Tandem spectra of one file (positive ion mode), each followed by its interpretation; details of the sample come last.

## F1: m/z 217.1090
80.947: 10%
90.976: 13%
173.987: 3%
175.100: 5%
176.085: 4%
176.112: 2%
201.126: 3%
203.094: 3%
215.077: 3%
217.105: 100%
Likely inorganic or metal-containing ion. A better scan would help confirm this. tR 9.2 min.

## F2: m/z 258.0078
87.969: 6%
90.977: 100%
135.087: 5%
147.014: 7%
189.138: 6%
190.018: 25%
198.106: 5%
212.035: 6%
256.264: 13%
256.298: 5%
Likely inorganic or metal-containing ion. A better scan would help confirm this. tR 9.3 min.

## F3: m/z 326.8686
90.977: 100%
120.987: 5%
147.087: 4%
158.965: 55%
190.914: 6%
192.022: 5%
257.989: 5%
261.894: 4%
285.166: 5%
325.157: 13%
Likely inorganic or metal-containing ion. tR 9.3 min.

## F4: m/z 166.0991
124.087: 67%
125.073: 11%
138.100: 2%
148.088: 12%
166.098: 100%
C8H12N3O+; most likely C8H11N3O as [M+H]+. No structure assigned. tR 9.3 min.
Annotated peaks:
- 124.087 C6H10N3+
- 148.088 C8H10N3+
- 166.098 C8H12N3O+ precursor
Structure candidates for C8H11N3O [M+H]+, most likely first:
- CC(=O)Nc1ccc(C)c(N)n1 (in silico): 8%
- N-(2,4-diaminophenyl)acetamide, CC(=O)Nc1ccc(N)cc1N: 8%
- CC(=O)Nc1nc(N)ccc1C (in silico): 4%
- CC(=O)Nc1cc(C)cc(N)n1 (in silico): 4%
- other: 76%

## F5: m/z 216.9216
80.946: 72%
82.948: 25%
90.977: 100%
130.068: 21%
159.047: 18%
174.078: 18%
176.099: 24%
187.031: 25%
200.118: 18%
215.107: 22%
Likely salt cluster ion: C2O2ClF3Na3+. A better scan would help confirm this. tR 9.3 min.

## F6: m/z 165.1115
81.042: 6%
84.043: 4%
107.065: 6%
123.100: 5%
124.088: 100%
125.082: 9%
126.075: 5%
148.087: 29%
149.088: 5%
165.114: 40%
Best ion formula, uncertain: C6H14N4Na+. This spectrum alone may not be enough to confirm it. tR 9.3 min.
Annotated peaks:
- 81.042 C2H6N2Na+
- 124.088 C6H10N3+

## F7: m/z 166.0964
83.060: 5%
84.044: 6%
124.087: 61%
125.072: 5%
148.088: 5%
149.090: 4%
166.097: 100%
C8H12N3O+; most likely C8H11N3O as [M+H]+. No structure assigned. tR 9.4 min.
Annotated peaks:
- 83.060 C4H7N2+
- 84.044 C4H6NO+
- 124.087 C6H10N3+
- 125.072 C6H9N2O+
- 148.088 C8H10N3+
- 166.097 C8H12N3O+ precursor
Structure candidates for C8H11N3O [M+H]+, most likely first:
- CC(=O)Nc1ccc(C)c(N)n1 (in silico): 8%
- CC(=O)Nc1cc(C)cc(N)n1 (in silico): 4%
- CC(=O)Nc1nc(N)ccc1C (in silico): 3%
- other: 85%

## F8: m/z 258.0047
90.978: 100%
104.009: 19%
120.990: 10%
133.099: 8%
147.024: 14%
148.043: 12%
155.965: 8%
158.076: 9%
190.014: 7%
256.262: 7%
Likely inorganic or metal-containing ion. tR 9.4 min.

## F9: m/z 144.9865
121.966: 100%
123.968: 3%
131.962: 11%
Likely inorganic or metal-containing ion. tR 9.4 min.

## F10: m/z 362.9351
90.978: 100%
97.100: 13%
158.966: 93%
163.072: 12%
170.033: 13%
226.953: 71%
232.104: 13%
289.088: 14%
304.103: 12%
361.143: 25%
Likely inorganic or metal-containing ion. tR 9.4 min.

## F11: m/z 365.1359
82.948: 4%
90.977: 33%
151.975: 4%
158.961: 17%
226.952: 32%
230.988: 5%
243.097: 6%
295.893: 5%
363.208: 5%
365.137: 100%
Best ion formula, uncertain: C20H22NaO5+. A better scan would help confirm this. tR 9.5 min.

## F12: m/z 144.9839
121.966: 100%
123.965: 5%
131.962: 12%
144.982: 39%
Best ion formula, uncertain: C5H2N2NaS+. A better scan would help confirm this. Some main peaks are unassigned, so the spectrum may be mixed. tR 9.5 min.

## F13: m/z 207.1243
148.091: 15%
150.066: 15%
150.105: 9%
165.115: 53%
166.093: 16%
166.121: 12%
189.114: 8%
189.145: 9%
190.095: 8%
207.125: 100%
C10H15N4O+; most likely C10H14N4O as [M+H]+. No structure assigned. tR 9.5 min.

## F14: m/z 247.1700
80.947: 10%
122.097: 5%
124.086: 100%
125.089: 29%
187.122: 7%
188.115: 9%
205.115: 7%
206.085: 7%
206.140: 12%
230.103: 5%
Best ion formula, uncertain: C16H23O2+. A better scan would help confirm this. Some main peaks are unassigned, so the spectrum may be mixed. tR 9.6 min.

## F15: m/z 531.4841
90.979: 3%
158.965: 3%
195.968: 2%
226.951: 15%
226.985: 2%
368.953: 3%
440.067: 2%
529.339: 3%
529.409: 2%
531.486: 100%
Ion formula C32H64N2NaO2+; adduct and structure open. This ion alone may not settle the call. tR 9.6 min.

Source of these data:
Organism: Homo sapiens
Acquired on: impact
Preparation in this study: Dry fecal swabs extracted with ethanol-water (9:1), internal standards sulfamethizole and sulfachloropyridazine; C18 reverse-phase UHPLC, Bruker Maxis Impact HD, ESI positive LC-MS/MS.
Run details: material: feces; time: day 0; method: C18 reverse phase, ESI positive, Maxis Impact HD; clinical group: healthy; extract: ethanol-water (9:1)
Dataset: Malawi Legume Study
Keywords: Stool, metabolomics
